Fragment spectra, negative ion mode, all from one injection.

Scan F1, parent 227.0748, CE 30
{59.0118, 85}
{71.0114, 111}
{89.0221, 74}
{96.8625, 98}
{99.0057, 135}
{101.0216, 131}
{111.0058, 99}
{112.9854, 166}
{181.0686, 999} <C6H13O6- (CH2O2 lost)>
Composition C7H15O8-; not identified further. This scan alone may not settle the call.

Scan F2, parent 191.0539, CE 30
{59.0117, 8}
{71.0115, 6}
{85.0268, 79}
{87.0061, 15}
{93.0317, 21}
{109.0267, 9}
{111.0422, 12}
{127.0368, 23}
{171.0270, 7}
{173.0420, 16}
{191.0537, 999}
Ion formula probably C7H11O6-. Possibly formed in the source.

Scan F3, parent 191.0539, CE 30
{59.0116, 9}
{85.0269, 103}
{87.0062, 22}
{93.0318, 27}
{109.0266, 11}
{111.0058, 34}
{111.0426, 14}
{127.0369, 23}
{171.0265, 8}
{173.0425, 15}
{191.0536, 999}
Ion formula probably C7H11O6-. Possibly formed in the source.

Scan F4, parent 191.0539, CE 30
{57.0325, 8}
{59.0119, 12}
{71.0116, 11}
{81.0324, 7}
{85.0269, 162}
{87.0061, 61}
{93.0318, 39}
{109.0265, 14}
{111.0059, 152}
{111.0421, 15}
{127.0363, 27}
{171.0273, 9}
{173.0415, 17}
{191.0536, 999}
Ion formula probably C7H11O6-. Possibly formed in the source.

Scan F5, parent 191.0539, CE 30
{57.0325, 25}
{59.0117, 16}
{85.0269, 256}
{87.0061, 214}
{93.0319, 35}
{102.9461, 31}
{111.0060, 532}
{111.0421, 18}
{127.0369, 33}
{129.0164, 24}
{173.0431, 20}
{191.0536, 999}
Ion formula probably C7H11O6-. Possibly formed in the source. Much of the strong signal is not assigned to this ion.

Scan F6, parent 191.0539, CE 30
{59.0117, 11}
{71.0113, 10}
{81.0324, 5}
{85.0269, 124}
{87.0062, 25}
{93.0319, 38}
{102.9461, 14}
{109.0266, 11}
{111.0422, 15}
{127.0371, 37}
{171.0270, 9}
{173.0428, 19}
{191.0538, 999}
Ion formula probably C7H11O6-. Possibly formed in the source.

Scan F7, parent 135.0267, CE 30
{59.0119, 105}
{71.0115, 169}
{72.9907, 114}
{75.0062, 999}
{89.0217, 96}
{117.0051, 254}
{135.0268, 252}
Likely salt cluster ion: C2H8O5Na-.

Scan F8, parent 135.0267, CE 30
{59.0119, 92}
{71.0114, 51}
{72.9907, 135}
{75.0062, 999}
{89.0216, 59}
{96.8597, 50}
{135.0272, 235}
Likely salt cluster ion: C2H8O5Na-.

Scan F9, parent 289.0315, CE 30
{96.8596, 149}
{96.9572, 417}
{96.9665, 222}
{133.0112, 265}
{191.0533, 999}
Composition C7H14O10P-; not identified further. This scan alone may not settle the call. Much of the strong signal is not assigned to this ion.

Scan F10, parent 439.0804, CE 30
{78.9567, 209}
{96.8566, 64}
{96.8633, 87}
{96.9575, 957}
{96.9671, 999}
Likely inorganic or metal-containing ion. This scan alone may not settle the call.

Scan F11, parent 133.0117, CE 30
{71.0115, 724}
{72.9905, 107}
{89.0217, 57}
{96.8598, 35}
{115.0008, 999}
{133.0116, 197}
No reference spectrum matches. Formula: undetermined. Mass differences fit H2O to 115.0008, C2H4O2 to 72.9905.

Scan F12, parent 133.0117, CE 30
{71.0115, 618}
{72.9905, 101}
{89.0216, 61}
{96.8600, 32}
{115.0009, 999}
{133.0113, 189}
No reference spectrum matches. Formula: undetermined. Mass differences fit H2O to 115.0009, C2H4O2 to 72.9905.

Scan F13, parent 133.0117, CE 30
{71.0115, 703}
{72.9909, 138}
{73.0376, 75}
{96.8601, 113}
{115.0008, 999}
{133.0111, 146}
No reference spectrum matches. Formula: undetermined. Mass differences fit H2O to 115.0008, C2H4O2 to 72.9909.

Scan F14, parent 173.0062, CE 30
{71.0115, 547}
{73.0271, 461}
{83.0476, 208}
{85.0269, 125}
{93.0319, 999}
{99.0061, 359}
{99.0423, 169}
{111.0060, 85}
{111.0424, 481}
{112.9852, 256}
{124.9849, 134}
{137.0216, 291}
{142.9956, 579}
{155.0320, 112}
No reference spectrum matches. Formula: undetermined. Mass differences fit CH2O to 142.9956, C2H4O2 to 112.9852, C2H2O3 to 99.0061.

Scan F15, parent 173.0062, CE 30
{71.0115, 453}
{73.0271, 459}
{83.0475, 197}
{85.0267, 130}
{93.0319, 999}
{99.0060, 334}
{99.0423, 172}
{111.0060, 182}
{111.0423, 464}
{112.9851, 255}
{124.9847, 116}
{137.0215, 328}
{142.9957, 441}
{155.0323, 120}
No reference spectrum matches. Formula: undetermined. Mass differences fit CH2O to 142.9957, C2H4O2 to 112.9851, C2H2O3 to 99.0060.

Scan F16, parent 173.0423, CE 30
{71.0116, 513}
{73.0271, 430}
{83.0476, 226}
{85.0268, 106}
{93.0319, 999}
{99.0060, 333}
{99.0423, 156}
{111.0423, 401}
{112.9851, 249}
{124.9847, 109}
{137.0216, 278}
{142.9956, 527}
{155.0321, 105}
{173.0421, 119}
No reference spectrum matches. Formula: undetermined. Mass differences fit 2 H2O to 137.0216, C2H2O3 to 99.0423.

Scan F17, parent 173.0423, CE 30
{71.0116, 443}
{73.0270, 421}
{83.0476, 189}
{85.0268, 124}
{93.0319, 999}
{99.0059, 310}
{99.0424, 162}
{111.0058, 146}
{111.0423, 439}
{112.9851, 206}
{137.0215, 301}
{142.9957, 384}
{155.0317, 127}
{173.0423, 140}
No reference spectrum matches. Formula: undetermined. Mass differences fit H2O to 155.0317, 2 H2O to 137.0215, C2H2O3 to 99.0424.

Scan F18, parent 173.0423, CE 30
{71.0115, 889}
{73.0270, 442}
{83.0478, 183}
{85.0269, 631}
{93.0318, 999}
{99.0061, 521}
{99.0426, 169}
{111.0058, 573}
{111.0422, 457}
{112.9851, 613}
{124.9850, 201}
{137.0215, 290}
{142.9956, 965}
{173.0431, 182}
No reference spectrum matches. Formula: undetermined. Mass differences fit 2 H2O to 137.0215, C2H2O3 to 99.0426.

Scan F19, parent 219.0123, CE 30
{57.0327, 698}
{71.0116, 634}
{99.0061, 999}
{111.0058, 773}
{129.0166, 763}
Ion formula probably C7H7O8-. This scan alone may not settle the call. Much of the strong signal is not assigned to this ion.

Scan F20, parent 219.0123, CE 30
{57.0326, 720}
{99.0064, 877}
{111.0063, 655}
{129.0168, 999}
Ion formula probably C7H7O8-. This scan alone may not settle the call. Much of the strong signal is not assigned to this ion.

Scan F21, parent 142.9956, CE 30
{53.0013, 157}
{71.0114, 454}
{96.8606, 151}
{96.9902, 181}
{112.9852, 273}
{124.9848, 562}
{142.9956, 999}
Likely inorganic or metal-containing ion. This scan alone may not settle the call.

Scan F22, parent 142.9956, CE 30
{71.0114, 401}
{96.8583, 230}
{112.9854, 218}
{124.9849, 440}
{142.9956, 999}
Likely inorganic or metal-containing ion.

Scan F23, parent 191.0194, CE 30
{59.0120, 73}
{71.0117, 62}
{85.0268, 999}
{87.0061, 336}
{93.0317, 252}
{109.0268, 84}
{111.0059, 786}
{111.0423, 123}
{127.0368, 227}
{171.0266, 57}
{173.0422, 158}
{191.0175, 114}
Ion formula probably C6H7O7-. The call may need more than this one scan.

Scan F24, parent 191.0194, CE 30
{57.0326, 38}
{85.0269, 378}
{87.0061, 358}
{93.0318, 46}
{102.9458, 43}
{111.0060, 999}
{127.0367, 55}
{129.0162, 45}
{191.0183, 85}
Ion formula probably C6H7O7-. The call may need more than this one scan. Much of the strong signal is not assigned to this ion.

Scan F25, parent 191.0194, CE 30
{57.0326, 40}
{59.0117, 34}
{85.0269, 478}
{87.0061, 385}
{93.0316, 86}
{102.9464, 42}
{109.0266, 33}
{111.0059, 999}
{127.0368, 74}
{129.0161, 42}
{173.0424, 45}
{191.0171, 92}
Ion formula probably C6H7O7-. The call may need more than this one scan.

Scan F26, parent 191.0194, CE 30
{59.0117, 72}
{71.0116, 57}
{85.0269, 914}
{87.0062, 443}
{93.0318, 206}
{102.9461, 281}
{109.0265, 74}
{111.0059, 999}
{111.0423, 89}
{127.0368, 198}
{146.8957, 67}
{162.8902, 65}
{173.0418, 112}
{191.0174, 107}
Ion formula probably C6H7O7-. The call may need more than this one scan.

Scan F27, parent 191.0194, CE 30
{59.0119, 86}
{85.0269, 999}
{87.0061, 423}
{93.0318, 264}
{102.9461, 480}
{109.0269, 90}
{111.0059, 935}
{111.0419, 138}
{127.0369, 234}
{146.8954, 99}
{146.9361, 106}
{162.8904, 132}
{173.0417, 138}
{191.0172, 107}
Ion formula probably C6H7O7-. The call may need more than this one scan.

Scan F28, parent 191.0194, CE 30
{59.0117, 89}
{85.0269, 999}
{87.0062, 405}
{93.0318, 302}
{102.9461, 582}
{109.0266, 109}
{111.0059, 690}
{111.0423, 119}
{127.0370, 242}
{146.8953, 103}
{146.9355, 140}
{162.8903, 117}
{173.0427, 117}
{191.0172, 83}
Ion formula probably C6H7O7-. The call may need more than this one scan.

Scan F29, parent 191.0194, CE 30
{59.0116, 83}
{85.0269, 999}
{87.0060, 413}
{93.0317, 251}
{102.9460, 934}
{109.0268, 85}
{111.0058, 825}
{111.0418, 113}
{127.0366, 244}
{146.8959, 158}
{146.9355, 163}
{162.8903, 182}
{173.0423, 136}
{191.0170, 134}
Ion formula probably C6H7O7-. The call may need more than this one scan.
